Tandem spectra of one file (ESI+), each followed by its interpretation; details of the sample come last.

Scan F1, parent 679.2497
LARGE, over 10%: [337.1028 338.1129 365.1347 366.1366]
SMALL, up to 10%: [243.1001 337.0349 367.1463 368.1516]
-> Candidate ion formulas, none certain: C40H39O10+ 0.14. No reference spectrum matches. Retention 2.7 min.

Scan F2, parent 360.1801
LARGE, over 10%: [105.0380 163.0468 163.0771 [C10H11O2+] 164.0693 [C9H10NO2+]]
SMALL, up to 10%: [149.0549 160.9941 197.0074 215.0903 [C10H15O5+] 226.9358 238.0372 255.0021 343.1317 344.3018]
-> Ion formula probably C20H26NO5+. A better scan would help confirm this. Retention 2.8 min.
Possible structures for C20H22O5 [M+NH4]+ (probability): Di(propylene glycol) dibenzoate, CC(COCC(C)OC(=O)c1ccccc1)OC(=O)c1ccccc1, p=10%; none of these, p=90%

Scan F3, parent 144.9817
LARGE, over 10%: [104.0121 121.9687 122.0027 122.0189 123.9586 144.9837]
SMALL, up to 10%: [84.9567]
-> Ion formula probably C5H2N2NaS+. A better scan would help confirm this. Retention 2.9 min.

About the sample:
Instrument: maXis
Method: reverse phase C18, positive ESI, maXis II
Run type: blank
Dataset: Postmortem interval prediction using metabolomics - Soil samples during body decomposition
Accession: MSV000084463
